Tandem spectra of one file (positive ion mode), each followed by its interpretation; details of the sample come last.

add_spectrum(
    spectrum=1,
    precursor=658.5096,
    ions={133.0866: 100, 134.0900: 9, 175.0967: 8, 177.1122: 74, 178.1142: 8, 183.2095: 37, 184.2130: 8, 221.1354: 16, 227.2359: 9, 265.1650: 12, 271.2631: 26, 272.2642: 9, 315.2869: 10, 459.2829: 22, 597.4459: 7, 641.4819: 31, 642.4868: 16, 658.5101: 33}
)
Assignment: [M+NH4]+ of C33H68O11; a weak lead is C13-Alcohol-10-ethoxylate, CCCCCCCCCCCCCOCCOCCOCCOCCOCCOCCOCCOCCOCCOCCO or something close to it. Class: Organooxygen compounds. RT 543 s.
Peaks: 175.0967: C8H15O4+; 183.2095: C13H27+; 227.2359: C15H31O+; 265.1650: C12H25O6+; 271.2631: C17H35O2+; 315.2869: C19H39O3+; 459.2829: C20H43O11+; 641.4819: C33H69O11+ (NH3 lost); 658.5101: precursor
Ranked candidates for C33H68O11 [M+NH4]+: C13-Alcohol-10-ethoxylate, CCCCCCCCCCCCCOCCOCCOCCOCCOCCOCCOCCOCCOCCOCCO: 0.41; CC(C)CCCCCCCCCCOCCOCCOCCOCCOCCOCCOCCOCCOCCOCCO: 0.04; not listed: 0.55

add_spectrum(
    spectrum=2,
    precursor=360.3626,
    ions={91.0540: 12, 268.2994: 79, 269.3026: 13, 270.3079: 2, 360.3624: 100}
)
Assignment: [M]+ of C25H46N; probably Cetalkonium, CCCCCCCCCCCCCCCC[N+](C)(C)Cc1ccccc1 or a near isomer. RT 549 s.
Peaks: 91.0540: C7H7+; 268.2994: C18H38N+ (C7H8 lost); 360.3624: precursor
Ranked candidates for C25H46N [M]+: Cetalkonium, CCCCCCCCCCCCCCCC[N+](C)(C)Cc1ccccc1: 0.83; not listed: 0.17

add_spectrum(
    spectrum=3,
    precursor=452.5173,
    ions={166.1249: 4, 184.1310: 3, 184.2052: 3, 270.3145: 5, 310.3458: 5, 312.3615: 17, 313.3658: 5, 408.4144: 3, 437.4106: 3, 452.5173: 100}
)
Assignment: [M]+ of C31H66N; a weak lead is tris-decyl(methyl)azanium, CCCCCCCCCC[N+](C)(CCCCCCCCCC)CCCCCCCCCC or something close to it. Class: Organonitrogen compounds. RT 670 s.
Peaks: 184.2052: C12H26N+; 270.3145: C18H40N+; 310.3458: C21H44N+; 312.3615: C21H46N+; 452.5173: precursor
Ranked candidates for C31H66N [M]+: tris-decyl(methyl)azanium, CCCCCCCCCC[N+](C)(CCCCCCCCCC)CCCCCCCCCC: 0.40; decyl-dimethyl-nonadecylazanium, CCCCCCCCCCCCCCCCCCC[N+](C)(C)CCCCCCCCCC: 0.11; not listed: 0.49

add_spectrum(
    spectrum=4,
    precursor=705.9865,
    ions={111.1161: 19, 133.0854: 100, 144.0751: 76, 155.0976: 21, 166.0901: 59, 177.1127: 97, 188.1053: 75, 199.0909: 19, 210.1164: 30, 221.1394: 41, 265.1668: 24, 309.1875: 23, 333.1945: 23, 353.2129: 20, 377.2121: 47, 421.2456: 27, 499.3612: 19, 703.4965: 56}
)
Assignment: Fragments with one fitting formula: 111.1161 C8H15+. RT 644 s.

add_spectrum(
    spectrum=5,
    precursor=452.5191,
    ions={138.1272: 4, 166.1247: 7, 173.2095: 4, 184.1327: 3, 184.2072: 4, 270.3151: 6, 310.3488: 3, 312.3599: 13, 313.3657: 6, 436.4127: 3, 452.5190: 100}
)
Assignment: Likely formula C31H66N ([M]+, ion C31H66N+). Class: Organonitrogen compounds. RT 673 s.
Peaks: 184.2072: C12H26N+; 270.3151: C18H40N+; 310.3488: C21H44N+; 312.3599: C21H46N+; 452.5190: precursor
Ranked candidates for C31H66N [M]+: tris-decyl(methyl)azanium, CCCCCCCCCC[N+](C)(CCCCCCCCCC)CCCCCCCCCC: 0.40; decyl-dimethyl-nonadecylazanium, CCCCCCCCCCCCCCCCCCC[N+](C)(C)CCCCCCCCCC: 0.11; not listed: 0.49

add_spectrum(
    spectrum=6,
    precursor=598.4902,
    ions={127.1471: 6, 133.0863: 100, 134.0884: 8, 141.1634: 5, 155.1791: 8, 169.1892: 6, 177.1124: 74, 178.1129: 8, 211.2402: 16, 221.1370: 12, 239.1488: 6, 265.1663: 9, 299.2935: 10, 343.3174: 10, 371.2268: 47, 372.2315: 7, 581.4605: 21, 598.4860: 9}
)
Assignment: [M+NH4]+ of C31H64O9; a weak lead is CCCCCCCCCCCCCCCOCCOCCOCCOCCOCCOCCOCCOCCO or something close to it. Class: Organooxygen compounds. RT 603 s.
Peaks: 127.1471: C9H19+; 141.1634: C10H21+; 155.1791: C11H23+; 211.2402: C15H31+; 239.1488: C10H23O6+; 265.1663: C12H25O6+; 299.2935: C19H39O2+; 371.2268: C16H35O9+; 581.4605: C31H65O9+ (NH3 lost); 598.4860: precursor
Ranked candidates for C31H64O9 [M+NH4]+: CCCCCCCCCCCCCCCOCCOCCOCCOCCOCCOCCOCCOCCO: 0.41; not listed: 0.59

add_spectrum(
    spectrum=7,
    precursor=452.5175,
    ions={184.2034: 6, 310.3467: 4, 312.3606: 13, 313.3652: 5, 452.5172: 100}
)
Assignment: [M]+ of C31H66N; a weak lead is tris-decyl(methyl)azanium, CCCCCCCCCC[N+](C)(CCCCCCCCCC)CCCCCCCCCC or something close to it. Class: Organonitrogen compounds. RT 669 s.
Peaks: 310.3467: C21H44N+; 312.3606: C21H46N+; 452.5172: precursor
Ranked candidates for C31H66N [M]+: tris-decyl(methyl)azanium, CCCCCCCCCC[N+](C)(CCCCCCCCCC)CCCCCCCCCC: 0.59; decyl-dimethyl-nonadecylazanium, CCCCCCCCCCCCCCCCCCC[N+](C)(C)CCCCCCCCCC: 0.09; not listed: 0.32

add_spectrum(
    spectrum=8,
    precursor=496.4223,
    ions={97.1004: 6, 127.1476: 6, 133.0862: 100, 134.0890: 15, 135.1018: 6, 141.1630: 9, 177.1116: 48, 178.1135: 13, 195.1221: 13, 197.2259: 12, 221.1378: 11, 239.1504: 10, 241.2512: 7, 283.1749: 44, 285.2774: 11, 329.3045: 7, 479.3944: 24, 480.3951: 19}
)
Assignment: Likely formula C26H54O7 ([M+NH4]+, ion C26H58NO7+). Class: Organooxygen compounds. This scan alone may not settle the call. RT 580 s.
Peaks: 97.1004: C7H13+; 127.1476: C9H19+; 135.1018: C6H15O3+; 141.1630: C10H21+; 195.1221: C8H19O5+; 197.2259: C14H29+; 239.1504: C10H23O6+; 241.2512: C16H33O+; 283.1749: C12H27O7+; 479.3944: C26H55O7+ (NH3 lost)
Ranked candidates for C26H54O7 [M+NH4]+: 3,6,9,12,15,18-Hexaoxadotriacontan-1-ol, CCCCCCCCCCCCCCOCCOCCOCCOCCOCCOCCO: 0.42; not listed: 0.58

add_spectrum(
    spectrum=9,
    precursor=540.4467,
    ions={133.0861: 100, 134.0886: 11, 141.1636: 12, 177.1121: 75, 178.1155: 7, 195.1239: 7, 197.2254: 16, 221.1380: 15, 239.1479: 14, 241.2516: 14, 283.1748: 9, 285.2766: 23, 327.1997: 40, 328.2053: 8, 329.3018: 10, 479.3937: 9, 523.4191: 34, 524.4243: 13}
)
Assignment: Likely formula C28H58O8 ([M+NH4]+, ion C28H62NO8+). Class: Organooxygen compounds. This scan alone may not settle the call. RT 576 s.
Peaks: 141.1636: C10H21+; 195.1239: C8H19O5+; 197.2254: C14H29+; 239.1479: C10H23O6+; 241.2516: C16H33O+; 283.1748: C12H27O7+; 285.2766: C18H37O2+; 327.1997: C14H31O8+; 479.3937: C26H55O7+ (C2H7NO lost); 523.4191: C28H59O8+ (NH3 lost)
Ranked candidates for C28H58O8 [M+NH4]+: CCCCCCCCCCCCCCOCCOCCOCCOCCOCCOCCOCCO: 0.36; not listed: 0.64

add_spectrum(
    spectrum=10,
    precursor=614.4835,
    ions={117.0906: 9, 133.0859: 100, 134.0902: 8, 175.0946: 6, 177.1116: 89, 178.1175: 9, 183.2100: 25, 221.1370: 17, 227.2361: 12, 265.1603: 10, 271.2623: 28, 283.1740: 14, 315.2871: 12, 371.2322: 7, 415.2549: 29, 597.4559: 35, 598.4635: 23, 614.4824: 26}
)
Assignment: [M+NH4]+ of C31H64O10; a weak lead is CCCCCCCCCCCCCOCCOCCOCCOCCOCCOCCOCCOCCOCCO or something close to it. Class: Organooxygen compounds. RT 544 s.
Peaks: 117.0906: C6H13O2+; 175.0946: C8H15O4+; 183.2100: C13H27+; 227.2361: C15H31O+; 265.1603: C19H21O+; 271.2623: C17H35O2+; 283.1740: C12H27O7+; 315.2871: C19H39O3+; 415.2549: C18H39O10+; 597.4559: C31H65O10+ (NH3 lost); 614.4824: precursor
Ranked candidates for C31H64O10 [M+NH4]+: CCCCCCCCCCCCCOCCOCCOCCOCCOCCOCCOCCOCCOCCO: 0.37; CC(C)CCCCCCCCCCOCCOCCOCCOCCOCCOCCOCCOCCOCCO: 0.06; CCCCCCCCCCC(C)COCCOCCOCCOCCOCCOCCOCCOCCOCCO: 0.04; not listed: 0.53

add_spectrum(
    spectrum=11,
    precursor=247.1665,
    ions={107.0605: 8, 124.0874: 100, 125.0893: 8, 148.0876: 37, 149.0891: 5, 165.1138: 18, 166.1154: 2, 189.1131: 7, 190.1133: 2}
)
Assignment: Tentative composition C12H19N6+. RT 853 s.
Peaks: 107.0605: C6H7N2+; 124.0874: C6H10N3+; 148.0876: C8H10N3+ (C4H9N3 lost); 165.1138: C8H13N4+ (C4H6N2 lost); 189.1131: C10H13N4+ (C2H6N2 lost)

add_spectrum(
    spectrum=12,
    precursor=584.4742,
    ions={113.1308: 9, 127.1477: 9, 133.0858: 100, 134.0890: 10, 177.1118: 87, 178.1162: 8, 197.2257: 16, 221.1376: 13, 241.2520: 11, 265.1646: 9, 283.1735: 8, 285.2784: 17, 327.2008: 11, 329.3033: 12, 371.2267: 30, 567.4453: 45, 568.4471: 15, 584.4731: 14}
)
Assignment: [M+NH4]+ of C30H62O9; a weak lead is CCCCCCCCCCCCCCOCCOCCOCCOCCOCCOCCOCCOCCO or something close to it. Class: Organooxygen compounds. RT 574 s.
Peaks: 113.1308: C8H17+; 127.1477: C9H19+; 197.2257: C14H29+; 241.2520: C16H33O+; 265.1646: C12H25O6+; 283.1735: C12H27O7+; 285.2784: C18H37O2+; 327.2008: C14H31O8+; 371.2267: C16H35O9+; 567.4453: C30H63O9+ (NH3 lost); 584.4731: precursor
Ranked candidates for C30H62O9 [M+NH4]+: CCCCCCCCCCCCCCOCCOCCOCCOCCOCCOCCOCCOCCO: 0.52; not listed: 0.48

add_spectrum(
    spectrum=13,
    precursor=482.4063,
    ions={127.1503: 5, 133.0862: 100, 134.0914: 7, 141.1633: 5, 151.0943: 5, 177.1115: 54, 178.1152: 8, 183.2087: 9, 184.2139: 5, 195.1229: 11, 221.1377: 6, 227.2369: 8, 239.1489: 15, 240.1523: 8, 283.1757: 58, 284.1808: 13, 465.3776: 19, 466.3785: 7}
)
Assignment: Likely formula C25H52O7 ([M+NH4]+, ion C25H56NO7+). Class: Organooxygen compounds. RT 553 s.
Peaks: 141.1633: C10H21+; 183.2087: C13H27+; 195.1229: C8H19O5+; 227.2369: C15H31O+; 239.1489: C10H23O6+; 283.1757: C12H27O7+; 465.3776: C25H53O7+ (NH3 lost)
Ranked candidates for C25H52O7 [M+NH4]+: CCCCCCCCCCCCCOCCOCCOCCOCCOCCOCCO: 0.24; CCCCCCCCCCCC(C)OCCOCCOCCOCCOCCOCCO (in silico): 0.08; not listed: 0.68

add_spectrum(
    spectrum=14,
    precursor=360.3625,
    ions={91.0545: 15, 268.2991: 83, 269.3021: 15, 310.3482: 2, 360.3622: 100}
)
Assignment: [M]+ of C25H46N; probably Cetalkonium, CCCCCCCCCCCCCCCC[N+](C)(C)Cc1ccccc1 or a near isomer. RT 547 s.
Peaks: 91.0545: C7H7+; 268.2991: C18H38N+ (C7H8 lost); 360.3622: precursor
Ranked candidates for C25H46N [M]+: Cetalkonium, CCCCCCCCCCCCCCCC[N+](C)(C)Cc1ccccc1: 0.83; not listed: 0.17

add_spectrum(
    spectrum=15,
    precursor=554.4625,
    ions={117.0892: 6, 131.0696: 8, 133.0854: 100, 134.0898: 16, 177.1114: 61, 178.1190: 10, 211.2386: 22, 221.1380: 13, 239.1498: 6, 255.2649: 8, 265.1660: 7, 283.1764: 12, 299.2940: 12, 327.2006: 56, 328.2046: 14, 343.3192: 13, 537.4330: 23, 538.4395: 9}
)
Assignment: [M+NH4]+ of C29H60O8; a weak lead is CCCCCCCCCCCCCCCOCCOCCOCCOCCOCCOCCOCCO or something close to it. Class: Organooxygen compounds. RT 606 s.
Peaks: 117.0892: C6H13O2+; 131.0696: C6H11O3+; 239.1498: C10H23O6+; 265.1660: C12H25O6+; 283.1764: C12H27O7+; 299.2940: C19H39O2+; 327.2006: C14H31O8+; 537.4330: C29H61O8+ (NH3 lost)
Ranked candidates for C29H60O8 [M+NH4]+: CCCCCCCCCCCCCCCOCCOCCOCCOCCOCCOCCOCCO: 0.55; not listed: 0.45

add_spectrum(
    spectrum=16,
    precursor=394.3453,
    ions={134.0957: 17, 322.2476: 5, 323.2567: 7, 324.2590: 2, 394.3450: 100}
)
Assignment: [M+H]+ of C28H43N, probably DODPA, CC(C)(C)CC(C)(C)c1ccc(Nc2ccc(C(C)(C)CC(C)(C)C)cc2)cc1. Class: Benzene and substituted derivatives. RT 718 s.
Peaks: 134.0957: C9H12N+; 394.3450: precursor
Ranked candidates for C28H43N [M+H]+: DODPA, CC(C)(C)CC(C)(C)c1ccc(Nc2ccc(C(C)(C)CC(C)(C)C)cc2)cc1: 0.71; CCCCCC(C)(C)c1ccc(Nc2ccc(C(C)(C)CCCCC)cc2)cc1: 0.12; CCC(C)(C)C(C)(C)c1ccc(Nc2ccc(C(C)(C)C(C)(C)CC)cc2)cc1: 0.04; not listed: 0.13

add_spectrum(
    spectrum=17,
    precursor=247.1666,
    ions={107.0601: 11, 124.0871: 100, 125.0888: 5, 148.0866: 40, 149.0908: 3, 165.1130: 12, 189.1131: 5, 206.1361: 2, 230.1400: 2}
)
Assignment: Tentative composition C12H19N6+. RT 855 s.
Peaks: 107.0601: C6H7N2+; 124.0871: C6H10N3+; 148.0866: C8H10N3+ (C4H9N3 lost); 165.1130: C8H13N4+ (C4H6N2 lost); 189.1131: C10H13N4+ (C2H6N2 lost)

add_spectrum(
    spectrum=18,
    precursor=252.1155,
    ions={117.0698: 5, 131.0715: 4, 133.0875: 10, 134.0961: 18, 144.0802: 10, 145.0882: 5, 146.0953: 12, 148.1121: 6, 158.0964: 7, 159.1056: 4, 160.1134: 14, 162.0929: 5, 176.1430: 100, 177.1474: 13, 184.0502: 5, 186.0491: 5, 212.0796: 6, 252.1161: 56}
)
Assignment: Formula candidates: C12H18N3OS+ 0.30; C14H19ClNO+ 0.15. RT 851 s.

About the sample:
Source given for the study: Homo sapiens
Instrument: maXis
Health: no asthma
Material: child mattress dust
Data set: Mattress Dust
Keywords: asthma
MassIVE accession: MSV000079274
